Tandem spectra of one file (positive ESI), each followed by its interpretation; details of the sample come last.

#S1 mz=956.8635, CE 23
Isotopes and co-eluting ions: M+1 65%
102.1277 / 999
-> Ion formula C61H114NO6+; adduct and structure open. This scan alone may not settle the call. Estimated probability 0.94. Retention 11.7 min.

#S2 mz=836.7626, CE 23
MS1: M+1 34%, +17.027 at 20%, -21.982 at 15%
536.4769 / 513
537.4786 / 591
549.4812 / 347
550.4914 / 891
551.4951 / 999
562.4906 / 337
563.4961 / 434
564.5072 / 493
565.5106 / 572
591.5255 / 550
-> Ion formula probably C52H100NO6+. What was isolated is the M+2 isotope of that ion. Retention 11.7 min.

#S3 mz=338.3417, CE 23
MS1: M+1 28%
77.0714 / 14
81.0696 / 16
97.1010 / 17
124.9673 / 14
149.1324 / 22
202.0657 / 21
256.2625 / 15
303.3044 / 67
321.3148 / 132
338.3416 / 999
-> C22H44NO+; most likely C22H43NO as [M+H]+. No structure assigned. Estimated probability 0.87. Retention 11.7 min.
Peaks:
  m/z 81.0696 C6H9+
  m/z 97.1010 C7H13+
  m/z 149.1324 C11H17+
  m/z 256.2625 C16H34NO+ (C6H10 lost)
  m/z 303.3044 C22H39+ (H2O + NH3 lost)
  m/z 321.3148 C22H41O+ (NH3 lost)
  m/z 338.3416 C22H44NO+ precursor

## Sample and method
Source: Homo sapiens
Instrument: Thermo Orbitrap Exploris 240
Study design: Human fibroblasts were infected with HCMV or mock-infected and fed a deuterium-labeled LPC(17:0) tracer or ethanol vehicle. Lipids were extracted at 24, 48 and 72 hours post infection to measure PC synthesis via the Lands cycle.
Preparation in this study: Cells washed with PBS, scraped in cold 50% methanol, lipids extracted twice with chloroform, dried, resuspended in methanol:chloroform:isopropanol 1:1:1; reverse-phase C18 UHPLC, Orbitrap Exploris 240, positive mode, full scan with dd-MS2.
Material: cultured fibroblast cells
Time: 72 hours post infection
Treatment: mock infection
Strain: HFF-hTERT fibroblasts
Project: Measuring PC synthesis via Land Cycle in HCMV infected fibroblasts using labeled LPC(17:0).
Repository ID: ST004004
